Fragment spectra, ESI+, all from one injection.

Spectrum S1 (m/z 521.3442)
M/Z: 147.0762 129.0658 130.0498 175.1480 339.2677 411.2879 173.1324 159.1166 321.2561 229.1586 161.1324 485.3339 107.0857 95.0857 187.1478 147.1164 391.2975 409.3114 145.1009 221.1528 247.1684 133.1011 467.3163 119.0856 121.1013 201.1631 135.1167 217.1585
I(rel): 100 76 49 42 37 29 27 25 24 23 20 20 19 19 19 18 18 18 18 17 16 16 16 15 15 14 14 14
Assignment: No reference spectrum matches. No formula scored well. Fragments with one fitting formula: 173.1324 C13H17+, 161.1324 C12H17+, 159.1166 C12H15+, 147.1164 C11H15+, 147.0762 C5H11N2O3+, 145.1009 C11H13+, 135.1167 C10H15+, 133.1011 C10H13+, 130.0498 C5H8NO3+, 129.0658 C5H9N2O2+, 121.1013 C9H13+, 119.0856 C9H11+, 107.0857 C8H11+, 95.0857 C7H11+. tR 11.3 min.

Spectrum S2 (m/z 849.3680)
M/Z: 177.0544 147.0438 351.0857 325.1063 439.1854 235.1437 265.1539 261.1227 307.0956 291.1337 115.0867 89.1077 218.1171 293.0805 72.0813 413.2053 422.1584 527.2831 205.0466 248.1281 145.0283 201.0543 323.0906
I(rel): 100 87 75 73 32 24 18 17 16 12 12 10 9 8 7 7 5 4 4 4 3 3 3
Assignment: Likely formula C47H52N4O11 ([M+H]+, ion C47H53N4O11+). tR 11.3 min.
Peaks:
439.1854: C24H27N2O6+
351.0857: C20H15O6+
325.1063: C19H17O5+
307.0956: C19H15O4+
293.0805: C18H13O4+
291.1337: C15H19N2O4+
265.1539: C14H21N2O3+
261.1227: C14H17N2O3+
248.1281: C14H18NO3+
235.1437: C13H19N2O2+
218.1171: C13H16NO2+
177.0544: C10H9O3+
147.0438: C9H7O2+
115.0867: C5H11N2O+
89.1077: C4H13N2+
72.0813: C4H10N+

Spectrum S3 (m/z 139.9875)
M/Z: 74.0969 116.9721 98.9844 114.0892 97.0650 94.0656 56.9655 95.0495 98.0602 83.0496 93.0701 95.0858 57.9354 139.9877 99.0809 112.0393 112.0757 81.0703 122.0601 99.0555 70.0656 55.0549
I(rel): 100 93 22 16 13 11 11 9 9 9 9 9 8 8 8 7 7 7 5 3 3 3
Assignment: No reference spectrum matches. No formula scored well. tR 11.3 min.

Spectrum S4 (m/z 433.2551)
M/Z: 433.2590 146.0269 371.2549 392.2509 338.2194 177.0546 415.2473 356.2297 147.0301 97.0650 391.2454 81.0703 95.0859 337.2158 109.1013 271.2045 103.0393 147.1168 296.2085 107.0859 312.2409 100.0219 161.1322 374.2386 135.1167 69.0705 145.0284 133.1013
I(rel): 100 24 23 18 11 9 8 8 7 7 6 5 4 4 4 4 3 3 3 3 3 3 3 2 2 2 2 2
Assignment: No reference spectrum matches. No formula scored well. Mass differences fit C2H2O to 391.2454. Fragments with one fitting formula: 161.1322 C12H17+, 147.1168 C11H15+, 135.1167 C10H15+, 133.1013 C10H13+, 109.1013 C8H13+, 107.0859 C8H11+, 103.0393 C4H7O3+, 97.0650 C6H9O+, 95.0859 C7H11+, 81.0703 C6H9+. tR 11.3 min.

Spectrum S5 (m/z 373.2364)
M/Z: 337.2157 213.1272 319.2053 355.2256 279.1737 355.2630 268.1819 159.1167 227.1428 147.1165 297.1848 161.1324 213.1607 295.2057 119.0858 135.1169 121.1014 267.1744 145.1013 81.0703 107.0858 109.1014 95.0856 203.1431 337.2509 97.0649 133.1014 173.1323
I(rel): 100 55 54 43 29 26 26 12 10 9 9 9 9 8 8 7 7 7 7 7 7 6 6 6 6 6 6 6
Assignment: [M+H]+ of C23H32O4; best candidate, uncertain: Prorenoate, CC12CCC(=O)C=C1C1CC1C1C2CCC2(C)C1CCC2(O)CCC(=O)O. Class: Steroids and steroid derivatives. tR 11.3 min.
Peaks:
355.2256: C23H31O3+
337.2157: C23H29O2+
319.2053: C23H27O+
297.1848: C20H25O2+
295.2057: C21H27O+
279.1737: C20H23O+
268.1819: C19H24O+•
267.1744: C19H23O+
227.1428: C16H19O+
213.1272: C15H17O+
203.1431: C14H19O+
173.1323: C13H17+
161.1324: C12H17+
159.1167: C12H15+
147.1165: C11H15+
145.1013: C11H13+
135.1169: C10H15+
133.1014: C10H13+
121.1014: C9H13+
119.0858: C9H11+
109.1014: C8H13+
107.0858: C8H11+
97.0649: C6H9O+
95.0856: C7H11+
81.0703: C6H9+
Candidates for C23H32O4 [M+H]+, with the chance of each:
Prorenoate, CC12CCC(=O)C=C1C1CC1C1C2CCC2(C)C1CCC2(O)CCC(=O)O (0.66)
CC(CC(=O)O)C1CCC2C3C(=O)CC4=CC(=O)CCC4(C)C3CCC12C (0.05)
CC12CCC3C(C(CCCC(=O)O)CC4=CC(=O)CCC43C)C1CCC2=O (0.04)
other (0.25)

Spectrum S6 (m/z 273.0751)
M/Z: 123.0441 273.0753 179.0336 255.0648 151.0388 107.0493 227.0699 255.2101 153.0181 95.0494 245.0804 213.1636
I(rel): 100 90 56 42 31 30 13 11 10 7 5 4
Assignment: [M+H]+ of C15H12O5; best candidate, uncertain: BIDD:ER0071, O=C1c2c(O)cc(O)cc2OCC1c1ccc(O)cc1. tR 11.3 min.
Peaks:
273.0753: C15H13O5+ (precursor)
255.0648: C15H11O4+
245.0804: C14H13O4+
227.0699: C14H11O3+
179.0336: C9H7O4+
153.0181: C7H5O4+
151.0388: C8H7O3+
123.0441: C7H7O2+
107.0493: C7H7O+
95.0494: C6H7O+
Candidates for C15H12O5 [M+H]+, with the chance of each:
BIDD:ER0071, O=C1c2c(O)cc(O)cc2OCC1c1ccc(O)cc1 (0.52)
6-Hydroxydihydrodaidzein, O=C1c2cc(O)c(O)cc2OCC1c1ccc(O)cc1 (0.18)
8-Hydroxydihydrodaidzein, O=C1c2ccc(O)c(O)c2OCC1c1ccc(O)cc1 (0.05)
7,8-dihydroxy-3-(4-hydroxyphenyl)-3,4-dihydrochromen-2-one, O=C1Oc2c(ccc(O)c2O)CC1c1ccc(O)cc1 (0.04)
other (0.21)

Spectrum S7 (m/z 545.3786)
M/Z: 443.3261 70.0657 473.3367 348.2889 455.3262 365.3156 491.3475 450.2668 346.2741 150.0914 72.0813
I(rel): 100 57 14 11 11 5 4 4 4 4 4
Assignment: Likely formula C28H52N2O8 ([M+H]+, ion C28H53N2O8+). tR 11.3 min.
Peaks:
491.3475: C28H47N2O5+
473.3367: C28H45N2O4+
455.3262: C28H43N2O3+
443.3261: C27H43N2O3+
365.3156: C22H41N2O2+
348.2889: C22H38NO2+
70.0657: C4H8N+

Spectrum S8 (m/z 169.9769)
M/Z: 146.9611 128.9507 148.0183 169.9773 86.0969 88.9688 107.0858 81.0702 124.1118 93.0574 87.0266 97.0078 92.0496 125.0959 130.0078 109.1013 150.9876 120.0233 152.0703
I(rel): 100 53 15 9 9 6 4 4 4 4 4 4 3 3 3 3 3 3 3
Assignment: Likely inorganic or metal-containing ion. tR 11.3 min.

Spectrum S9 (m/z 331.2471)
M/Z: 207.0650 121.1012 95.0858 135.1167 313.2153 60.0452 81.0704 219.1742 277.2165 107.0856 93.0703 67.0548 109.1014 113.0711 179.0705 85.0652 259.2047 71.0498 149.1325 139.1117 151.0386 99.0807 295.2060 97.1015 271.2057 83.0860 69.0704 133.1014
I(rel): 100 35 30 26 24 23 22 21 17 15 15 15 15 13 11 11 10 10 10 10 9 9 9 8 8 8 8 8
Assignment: Likely formula C18H34O5 ([M+H]+, ion C18H35O5+). tR 11.3 min.
Peaks:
277.2165: C18H29O2+
259.2047: C18H27O+
219.1742: C15H23O+
149.1325: C11H17+
139.1117: C9H15O+
135.1167: C10H15+
133.1014: C10H13+
121.1012: C9H13+
109.1014: C8H13+
107.0856: C8H11+
99.0807: C6H11O+
97.1015: C7H13+
95.0858: C7H11+
93.0703: C7H9+
85.0652: C5H9O+
83.0860: C6H11+
81.0704: C6H9+
71.0498: C4H7O+
69.0704: C5H9+
67.0548: C5H7+

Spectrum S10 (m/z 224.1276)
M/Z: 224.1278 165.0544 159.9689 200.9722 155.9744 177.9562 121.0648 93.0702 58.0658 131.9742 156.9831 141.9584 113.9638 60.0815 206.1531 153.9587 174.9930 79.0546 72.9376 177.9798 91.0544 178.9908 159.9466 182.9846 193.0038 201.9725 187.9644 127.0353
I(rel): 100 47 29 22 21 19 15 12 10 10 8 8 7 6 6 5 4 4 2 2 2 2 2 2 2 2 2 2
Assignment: Ion formula probably C12H18NO3+. tR 11.3 min.

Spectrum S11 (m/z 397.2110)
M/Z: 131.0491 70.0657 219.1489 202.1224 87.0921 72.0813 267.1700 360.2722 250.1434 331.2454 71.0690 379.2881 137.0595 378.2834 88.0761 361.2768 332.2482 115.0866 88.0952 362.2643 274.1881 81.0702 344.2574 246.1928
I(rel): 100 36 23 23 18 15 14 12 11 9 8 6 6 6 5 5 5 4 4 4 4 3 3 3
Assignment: Likely formula C23H28N2O4 ([M+H]+, ion C23H29N2O4+). tR 11.4 min.
Peaks:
267.1700: C14H23N2O3+
250.1434: C14H20NO3+
219.1489: C13H19N2O+
202.1224: C13H16NO+
137.0595: C8H9O2+
131.0491: C9H7O+
115.0866: C5H11N2O+
88.0761: C4H10NO+
87.0921: C4H11N2+
72.0813: C4H10N+
70.0657: C4H8N+
Candidates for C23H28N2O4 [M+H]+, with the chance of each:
COc1cc(CCC(=O)NCCCCNC(=O)C=Cc2ccccc2)ccc1O (in silico) (0.16)
other (0.84)

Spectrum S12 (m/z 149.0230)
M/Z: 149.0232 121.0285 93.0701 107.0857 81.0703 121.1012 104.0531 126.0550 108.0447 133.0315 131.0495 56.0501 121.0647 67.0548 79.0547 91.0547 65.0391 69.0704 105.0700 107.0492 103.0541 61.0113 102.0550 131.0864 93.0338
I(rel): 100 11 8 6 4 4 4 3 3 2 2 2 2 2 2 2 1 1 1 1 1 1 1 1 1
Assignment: The ion is C8H5O3+. Possibly formed in the source. tR 11.4 min.

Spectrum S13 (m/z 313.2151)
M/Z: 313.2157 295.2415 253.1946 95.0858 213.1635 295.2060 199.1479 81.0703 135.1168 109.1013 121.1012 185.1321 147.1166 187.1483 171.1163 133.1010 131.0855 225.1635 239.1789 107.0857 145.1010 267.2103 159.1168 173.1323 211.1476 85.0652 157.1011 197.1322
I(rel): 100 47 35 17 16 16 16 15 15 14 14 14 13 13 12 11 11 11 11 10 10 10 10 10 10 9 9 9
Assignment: The ion is C21H29O2+. tR 11.4 min.
Peaks:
313.2157: C21H29O2+ (precursor)
295.2060: C21H27O+
267.2103: C20H27+
253.1946: C19H25+
239.1789: C18H23+
225.1635: C17H21+
213.1635: C16H21+
211.1476: C16H19+
199.1479: C15H19+
197.1322: C15H17+
187.1483: C14H19+
185.1321: C14H17+
173.1323: C13H17+
171.1163: C13H15+
159.1168: C12H15+
157.1011: C12H13+
147.1166: C11H15+
145.1010: C11H13+
135.1168: C10H15+
133.1010: C10H13+
131.0855: C10H11+
121.1012: C9H13+
109.1013: C8H13+
107.0857: C8H11+
95.0858: C7H11+
85.0652: C5H9O+
81.0703: C6H9+

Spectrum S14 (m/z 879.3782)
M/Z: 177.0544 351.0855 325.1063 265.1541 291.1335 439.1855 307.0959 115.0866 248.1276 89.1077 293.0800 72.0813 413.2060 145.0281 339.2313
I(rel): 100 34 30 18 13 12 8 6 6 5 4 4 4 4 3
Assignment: Ion formula probably C48H55N4O12+. tR 11.4 min.
Peaks:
439.1855: C24H27N2O6+
351.0855: C20H15O6+
325.1063: C19H17O5+
307.0959: C19H15O4+
293.0800: C18H13O4+
291.1335: C15H19N2O4+
265.1541: C14H21N2O3+
248.1276: C14H18NO3+
177.0544: C10H9O3+
115.0866: C5H11N2O+
89.1077: C4H13N2+

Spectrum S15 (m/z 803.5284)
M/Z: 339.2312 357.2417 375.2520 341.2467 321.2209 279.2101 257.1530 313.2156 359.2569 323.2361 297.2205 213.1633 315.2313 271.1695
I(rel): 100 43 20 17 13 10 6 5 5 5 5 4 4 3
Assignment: Ion formula probably C46H75O11+. Another ion of the same compound would help confirm this. tR 11.4 min.
Peaks:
375.2520: C23H35O4+
357.2417: C23H33O3+
341.2467: C23H33O2+
339.2312: C23H31O2+
323.2361: C23H31O+
321.2209: C23H29O+
313.2156: C21H29O2+
297.2205: C21H29O+
279.2101: C21H27+
257.1530: C17H21O2+
213.1633: C16H21+

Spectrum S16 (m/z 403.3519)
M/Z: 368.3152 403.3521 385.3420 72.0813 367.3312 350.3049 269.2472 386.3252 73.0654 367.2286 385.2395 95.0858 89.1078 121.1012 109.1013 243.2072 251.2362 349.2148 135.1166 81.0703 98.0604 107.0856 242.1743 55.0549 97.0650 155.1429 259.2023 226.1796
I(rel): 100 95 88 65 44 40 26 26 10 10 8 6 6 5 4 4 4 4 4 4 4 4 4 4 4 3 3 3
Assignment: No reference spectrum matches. No formula scored well. Mass differences fit NH3 to 386.3252, H2O to 385.3420, H2O + NH3 to 368.3152, 2 H2O to 367.3312. Fragments with one fitting formula: 95.0858 C7H11+, 89.1078 C4H13N2+. tR 11.4 min.

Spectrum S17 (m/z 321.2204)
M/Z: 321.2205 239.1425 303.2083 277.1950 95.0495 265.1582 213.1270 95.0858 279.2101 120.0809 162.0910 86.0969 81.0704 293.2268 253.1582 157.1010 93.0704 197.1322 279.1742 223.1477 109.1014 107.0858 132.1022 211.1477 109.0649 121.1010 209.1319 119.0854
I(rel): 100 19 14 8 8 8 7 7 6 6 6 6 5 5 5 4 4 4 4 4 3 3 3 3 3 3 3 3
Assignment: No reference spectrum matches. No formula scored well. Mass differences fit CO to 293.2268, C2H2O to 279.2101, C4H8 to 265.1582, C5H8 to 253.1582. Fragments with one fitting formula: 157.1010 C12H13+, 132.1022 C6H14NO2+, 121.1010 C9H13+, 120.0809 C8H10N+, 119.0854 C9H11+, 109.1014 C8H13+, 109.0649 C7H9O+, 107.0858 C8H11+, 95.0858 C7H11+, 95.0495 C6H7O+, 86.0969 C5H12N+. tR 11.4 min.

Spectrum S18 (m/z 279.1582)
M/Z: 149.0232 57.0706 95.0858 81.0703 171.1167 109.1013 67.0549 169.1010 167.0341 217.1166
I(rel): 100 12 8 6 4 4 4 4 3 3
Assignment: Likely formula C16H22O4 ([M+H]+, ion C16H23O4+). tR 11.4 min.
Peaks:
171.1167: C13H15+
149.0232: C8H5O3+
95.0858: C7H11+
81.0703: C6H9+
57.0706: C4H9+
Candidates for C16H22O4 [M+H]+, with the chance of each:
Dibutyl phthalate, CCCCOC(=O)c1ccccc1C(=O)OCCCC (0.30)
Diisobutyl phthalate, CC(C)COC(=O)c1ccccc1C(=O)OCC(C)C (0.06)
other (0.64)

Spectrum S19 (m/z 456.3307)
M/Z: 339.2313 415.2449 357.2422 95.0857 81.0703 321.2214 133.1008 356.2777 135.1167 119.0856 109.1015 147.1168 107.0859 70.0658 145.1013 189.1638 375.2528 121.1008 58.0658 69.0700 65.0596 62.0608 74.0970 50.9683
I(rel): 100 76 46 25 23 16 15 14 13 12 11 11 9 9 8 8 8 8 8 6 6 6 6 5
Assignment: Ion formula probably C25H46NO6+. tR 11.4 min.
Peaks:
375.2528: C23H35O4+
357.2422: C23H33O3+
339.2313: C23H31O2+
189.1638: C14H21+
147.1168: C11H15+
145.1013: C11H13+
135.1167: C10H15+
133.1008: C10H13+
121.1008: C9H13+
119.0856: C9H11+
109.1015: C8H13+
107.0859: C8H11+
95.0857: C7H11+
81.0703: C6H9+
74.0970: C4H12N+
70.0658: C4H8N+
69.0700: C5H9+
62.0608: C2H8NO+
58.0658: C3H8N+

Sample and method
Organism or sample type: Mus musculus
Sample metadata: treatment: high-fat diet
Title: The effect of Hyperoside in High-fat Fed mus on Metabolism
